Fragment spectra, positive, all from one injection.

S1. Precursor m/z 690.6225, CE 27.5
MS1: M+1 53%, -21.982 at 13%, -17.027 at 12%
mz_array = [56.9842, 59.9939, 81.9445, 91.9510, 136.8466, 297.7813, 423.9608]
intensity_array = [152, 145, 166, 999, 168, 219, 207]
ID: Reads as inorganic or metal-containing ion. It comes off at 1373 s.

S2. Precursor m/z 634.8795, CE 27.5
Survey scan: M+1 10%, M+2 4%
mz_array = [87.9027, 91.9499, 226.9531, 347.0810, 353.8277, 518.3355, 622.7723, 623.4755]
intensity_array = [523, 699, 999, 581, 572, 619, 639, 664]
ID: Reads as inorganic or metal-containing ion. It comes off at 1371 s.

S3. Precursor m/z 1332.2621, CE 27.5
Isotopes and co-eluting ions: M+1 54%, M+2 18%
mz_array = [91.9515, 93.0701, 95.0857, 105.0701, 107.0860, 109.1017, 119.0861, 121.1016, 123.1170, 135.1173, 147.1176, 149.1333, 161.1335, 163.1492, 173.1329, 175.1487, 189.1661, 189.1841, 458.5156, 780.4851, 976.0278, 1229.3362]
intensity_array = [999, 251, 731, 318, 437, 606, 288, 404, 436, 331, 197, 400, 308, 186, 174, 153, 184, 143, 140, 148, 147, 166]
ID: By mass alone: 163.1492 C12H19+, 161.1335 C12H17+, 149.1333 C11H17+, 147.1176 C11H15+, 135.1173 C10H15+, 123.1170 C9H15+, 121.1016 C9H13+, 119.0861 C9H11+, 109.1017 C8H13+, 107.0860 C8H11+, 105.0701 C8H9+, 95.0857 C7H11+, 93.0701 C7H9+. Formula: undetermined. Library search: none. It comes off at 1356 s.

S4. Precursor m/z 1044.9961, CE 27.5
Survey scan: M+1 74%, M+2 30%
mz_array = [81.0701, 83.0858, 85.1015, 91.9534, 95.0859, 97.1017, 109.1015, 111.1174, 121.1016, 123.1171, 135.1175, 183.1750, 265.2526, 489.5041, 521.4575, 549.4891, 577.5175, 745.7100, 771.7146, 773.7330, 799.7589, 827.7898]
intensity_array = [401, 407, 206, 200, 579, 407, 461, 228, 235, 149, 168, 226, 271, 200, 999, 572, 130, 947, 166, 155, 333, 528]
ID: By mass alone: 135.1175 C10H15+, 123.1171 C9H15+, 121.1016 C9H13+, 111.1174 C8H15+, 109.1015 C8H13+, 97.1017 C7H13+, 95.0859 C7H11+, 85.1015 C6H13+, 83.0858 C6H11+, 81.0701 C6H9+. Formula: undetermined. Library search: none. It comes off at 1369 s.

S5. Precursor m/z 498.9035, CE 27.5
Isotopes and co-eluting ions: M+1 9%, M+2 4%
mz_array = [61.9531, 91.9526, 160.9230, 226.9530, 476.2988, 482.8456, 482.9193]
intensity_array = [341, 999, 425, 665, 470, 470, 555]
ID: Reads as inorganic or metal-containing ion. It comes off at 1368 s.

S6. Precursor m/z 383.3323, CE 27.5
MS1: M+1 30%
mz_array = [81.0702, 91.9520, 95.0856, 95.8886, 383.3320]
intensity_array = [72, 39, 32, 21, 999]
ion = ["C6H9+", "", "C7H11+", "", "C27H43O+ precursor"]
ID: Best ion formula, uncertain: C27H43O+. It comes off at 1362 s.

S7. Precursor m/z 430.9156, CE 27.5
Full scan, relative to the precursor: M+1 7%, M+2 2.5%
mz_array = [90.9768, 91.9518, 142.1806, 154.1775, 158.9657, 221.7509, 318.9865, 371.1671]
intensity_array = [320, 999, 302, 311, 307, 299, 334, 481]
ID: Reads as inorganic or metal-containing ion. It comes off at 1367 s.

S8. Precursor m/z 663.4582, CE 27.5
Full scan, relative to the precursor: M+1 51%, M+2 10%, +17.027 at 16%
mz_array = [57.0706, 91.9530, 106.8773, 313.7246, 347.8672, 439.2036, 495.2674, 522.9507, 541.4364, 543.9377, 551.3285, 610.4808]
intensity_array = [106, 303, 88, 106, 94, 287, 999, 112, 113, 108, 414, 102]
ion = ["C4H9+", "", "", "", "", "C26H32O4P+", "C30H40O4P+", "", "", "", "C34H48O4P+", ""]
ID: [M+H]+ of C42H63O4P; probably Tris(2,4-di-tert-butylphenyl)phosphate, CC(C)(C)c1ccc(OP(=O)(Oc2ccc(C(C)(C)C)cc2C(C)(C)C)Oc2ccc(C(C)(C)C)cc2C(C)(C)C)c(C(C)(C)C)c1 or a near isomer. It comes off at 1361 s.
Structure candidates for C42H63O4P [M+H]+, most likely first: Tris(2,4-di-tert-butylphenyl)phosphate, CC(C)(C)c1ccc(OP(=O)(Oc2ccc(C(C)(C)C)cc2C(C)(C)C)Oc2ccc(C(C)(C)C)cc2C(C)(C)C)c(C(C)(C)C)c1 (0.37); tris(3,5-ditert-butylphenyl) phosphate, CC(C)(C)c1cc(OP(=O)(Oc2cc(C(C)(C)C)cc(C(C)(C)C)c2)Oc2cc(C(C)(C)C)cc(C(C)(C)C)c2)cc(C(C)(C)C)c1 (0.04); not listed (0.59)

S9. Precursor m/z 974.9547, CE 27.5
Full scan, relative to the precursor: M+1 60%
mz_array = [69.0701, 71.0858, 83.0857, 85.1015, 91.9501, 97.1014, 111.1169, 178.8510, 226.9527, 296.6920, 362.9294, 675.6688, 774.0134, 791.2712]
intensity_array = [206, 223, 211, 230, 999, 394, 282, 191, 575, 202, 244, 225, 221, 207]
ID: By mass alone: 111.1169 C8H15+, 97.1014 C7H13+, 85.1015 C6H13+, 83.0857 C6H11+, 71.0858 C5H11+, 69.0701 C5H9+. Formula: undetermined. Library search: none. It comes off at 1359 s.

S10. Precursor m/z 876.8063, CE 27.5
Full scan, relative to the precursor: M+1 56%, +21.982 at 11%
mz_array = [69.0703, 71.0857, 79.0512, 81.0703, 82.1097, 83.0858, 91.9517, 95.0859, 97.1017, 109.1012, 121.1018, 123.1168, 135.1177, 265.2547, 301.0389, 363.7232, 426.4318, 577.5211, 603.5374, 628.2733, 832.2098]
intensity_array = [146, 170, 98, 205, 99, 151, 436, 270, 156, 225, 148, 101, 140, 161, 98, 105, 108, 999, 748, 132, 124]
ion = ["C5H9+", "C5H11+", "", "C6H9+", "", "C6H11+", "", "C7H11+", "C7H13+", "C8H13+", "C9H13+", "C9H15+", "C10H15+", "C18H33O+", "", "", "C27H56NO2+", "C37H69O4+", "C39H71O4+", "", ""]
ID: Best ion formula, uncertain: C55H106NO6+. It comes off at 1369 s.

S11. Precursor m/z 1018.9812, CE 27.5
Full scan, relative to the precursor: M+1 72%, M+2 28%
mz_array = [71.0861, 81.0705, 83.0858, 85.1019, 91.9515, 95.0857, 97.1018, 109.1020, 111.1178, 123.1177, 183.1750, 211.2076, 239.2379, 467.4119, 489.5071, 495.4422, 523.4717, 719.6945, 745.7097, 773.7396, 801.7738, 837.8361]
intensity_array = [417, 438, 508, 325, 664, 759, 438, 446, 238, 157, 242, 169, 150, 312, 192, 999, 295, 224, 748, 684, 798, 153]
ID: By mass alone: 123.1177 C9H15+, 111.1178 C8H15+, 109.1020 C8H13+, 97.1018 C7H13+, 95.0857 C7H11+, 85.1019 C6H13+, 83.0858 C6H11+, 81.0705 C6H9+, 71.0861 C5H11+. Formula: undetermined. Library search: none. It comes off at 1375 s.

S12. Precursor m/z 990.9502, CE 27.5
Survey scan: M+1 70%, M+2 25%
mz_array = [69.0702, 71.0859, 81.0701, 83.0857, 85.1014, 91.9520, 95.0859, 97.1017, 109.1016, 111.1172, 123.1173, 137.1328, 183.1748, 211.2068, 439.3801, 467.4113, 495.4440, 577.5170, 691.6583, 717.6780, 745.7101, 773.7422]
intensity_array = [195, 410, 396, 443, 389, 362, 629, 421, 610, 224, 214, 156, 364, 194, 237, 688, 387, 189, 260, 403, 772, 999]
ion = ["C5H9+", "C5H11+", "C6H9+", "C6H11+", "C6H13+", "", "C7H11+", "C7H13+", "C8H13+", "C8H15+", "C9H15+", "C10H17+", "C12H23O+", "C14H27O+", "C27H51O4+", "C29H55O4+", "C31H59O4+", "C37H69O4+", "C45H87O4+", "C47H89O4+", "C49H93O4+", "C51H97O4+"]
ID: Best ion formula, uncertain: C63H124NO6+. It comes off at 1357 s.

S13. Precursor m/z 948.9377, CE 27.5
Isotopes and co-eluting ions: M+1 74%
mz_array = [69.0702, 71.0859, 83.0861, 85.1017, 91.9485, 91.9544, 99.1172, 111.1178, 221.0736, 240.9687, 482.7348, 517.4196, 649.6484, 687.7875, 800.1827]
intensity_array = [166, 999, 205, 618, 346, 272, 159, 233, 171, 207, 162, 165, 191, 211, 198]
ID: By mass alone: 111.1178 C8H15+, 99.1172 C7H15+, 85.1017 C6H13+, 83.0861 C6H11+, 71.0859 C5H11+, 69.0702 C5H9+. Formula: undetermined. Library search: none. It comes off at 1367 s.

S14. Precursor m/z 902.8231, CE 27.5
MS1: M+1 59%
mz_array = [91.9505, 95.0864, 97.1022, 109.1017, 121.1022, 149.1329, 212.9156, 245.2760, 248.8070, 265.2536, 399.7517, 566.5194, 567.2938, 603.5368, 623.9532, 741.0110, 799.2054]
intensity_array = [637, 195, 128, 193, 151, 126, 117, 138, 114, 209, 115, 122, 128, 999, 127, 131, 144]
ion = ["", "C7H11+", "C7H13+", "C8H13+", "C9H13+", "C11H17+", "", "", "", "C18H33O+", "", "C35H68NO4+", "", "C39H71O4+", "", "", ""]
ID: Best ion formula, uncertain: C57H108NO6+. It comes off at 1373 s.

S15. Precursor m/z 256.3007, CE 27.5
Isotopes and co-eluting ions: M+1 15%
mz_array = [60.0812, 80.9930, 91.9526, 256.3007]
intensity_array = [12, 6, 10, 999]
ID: Best ion formula, uncertain: C17H38N+. It comes off at 1371 s.

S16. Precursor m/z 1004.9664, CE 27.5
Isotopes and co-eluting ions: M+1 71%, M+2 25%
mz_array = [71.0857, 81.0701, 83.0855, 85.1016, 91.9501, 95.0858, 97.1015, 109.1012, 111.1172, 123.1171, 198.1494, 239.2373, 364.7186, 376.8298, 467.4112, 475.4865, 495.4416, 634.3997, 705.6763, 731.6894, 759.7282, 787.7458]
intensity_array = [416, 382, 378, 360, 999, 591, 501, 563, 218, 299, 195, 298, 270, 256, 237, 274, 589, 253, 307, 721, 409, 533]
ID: By mass alone: 123.1171 C9H15+, 111.1172 C8H15+, 97.1015 C7H13+, 95.0858 C7H11+, 85.1016 C6H13+, 83.0855 C6H11+, 81.0701 C6H9+, 71.0857 C5H11+. Formula: undetermined. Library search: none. It comes off at 1364 s.

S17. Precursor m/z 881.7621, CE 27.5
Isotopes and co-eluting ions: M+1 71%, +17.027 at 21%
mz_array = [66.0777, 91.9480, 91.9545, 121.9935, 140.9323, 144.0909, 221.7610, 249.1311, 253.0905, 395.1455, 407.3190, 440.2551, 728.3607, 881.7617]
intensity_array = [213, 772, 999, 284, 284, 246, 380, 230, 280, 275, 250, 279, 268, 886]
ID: Best ion formula, uncertain: C55H102NaO6+. Another ion of the same compound would help confirm this. Some main peaks are unassigned, so the spectrum may be mixed. It comes off at 1356 s.

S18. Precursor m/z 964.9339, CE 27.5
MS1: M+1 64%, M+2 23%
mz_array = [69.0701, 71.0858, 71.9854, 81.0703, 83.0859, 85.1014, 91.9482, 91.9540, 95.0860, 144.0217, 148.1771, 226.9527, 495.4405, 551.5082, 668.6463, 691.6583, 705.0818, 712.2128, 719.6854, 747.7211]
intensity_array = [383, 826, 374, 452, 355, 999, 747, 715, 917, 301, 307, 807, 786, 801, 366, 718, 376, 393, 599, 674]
ion = ["C5H9+", "C5H11+", "", "C6H9+", "C6H11+", "C6H13+", "", "", "C7H11+", "", "", "", "C31H59O4+", "C35H67O4+", "", "C45H87O4+", "", "", "", "C49H95O4+"]
ID: Ion formula C61H122NO6+; adduct and structure open. This scan alone may not settle the call. It comes off at 1361 s.

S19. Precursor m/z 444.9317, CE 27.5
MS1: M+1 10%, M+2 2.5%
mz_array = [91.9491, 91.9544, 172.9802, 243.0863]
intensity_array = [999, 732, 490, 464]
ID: Reads as inorganic or metal-containing ion. This scan alone may not settle the call. It comes off at 1364 s.

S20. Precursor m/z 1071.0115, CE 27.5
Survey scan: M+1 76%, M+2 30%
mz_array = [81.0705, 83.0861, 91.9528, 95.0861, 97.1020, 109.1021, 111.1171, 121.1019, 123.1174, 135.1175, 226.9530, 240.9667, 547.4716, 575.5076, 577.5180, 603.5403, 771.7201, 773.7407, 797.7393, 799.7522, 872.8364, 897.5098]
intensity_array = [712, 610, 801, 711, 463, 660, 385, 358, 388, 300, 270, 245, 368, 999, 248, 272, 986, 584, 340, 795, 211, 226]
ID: By mass alone: 135.1175 C10H15+, 123.1174 C9H15+, 121.1019 C9H13+, 111.1171 C8H15+, 109.1021 C8H13+, 97.1020 C7H13+, 95.0861 C7H11+, 83.0861 C6H11+, 81.0705 C6H9+. Formula: undetermined. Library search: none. It comes off at 1367 s.

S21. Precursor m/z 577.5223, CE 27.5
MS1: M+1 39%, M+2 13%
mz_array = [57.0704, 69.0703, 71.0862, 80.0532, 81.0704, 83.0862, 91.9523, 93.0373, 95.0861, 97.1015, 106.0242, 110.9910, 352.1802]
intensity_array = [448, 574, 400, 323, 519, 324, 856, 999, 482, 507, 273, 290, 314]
ion = ["C4H9+", "C5H9+", "C5H11+", "", "C6H9+", "C6H11+", "", "", "C7H11+", "C7H13+", "", "", ""]
ID: Best ion formula, uncertain: C37H69O4+. Likely class: Glycerolipids. This scan alone may not settle the call. It comes off at 1354 s.

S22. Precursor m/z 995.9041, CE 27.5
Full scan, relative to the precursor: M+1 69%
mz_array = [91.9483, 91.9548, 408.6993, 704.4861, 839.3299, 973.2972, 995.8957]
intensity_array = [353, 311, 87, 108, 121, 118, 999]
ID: Best ion formula, uncertain: C63H120NaO6+. Another ion of the same compound would help confirm this. Some main peaks are unassigned, so the spectrum may be mixed. It comes off at 1359 s.

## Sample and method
Source: Mus musculus
Acquired on: Thermo Q Exactive Orbitrap
Material: blood plasma
Medium: linoleic acid-enriched diet
Treatment: vehicle
This injection: diet: LA
Title: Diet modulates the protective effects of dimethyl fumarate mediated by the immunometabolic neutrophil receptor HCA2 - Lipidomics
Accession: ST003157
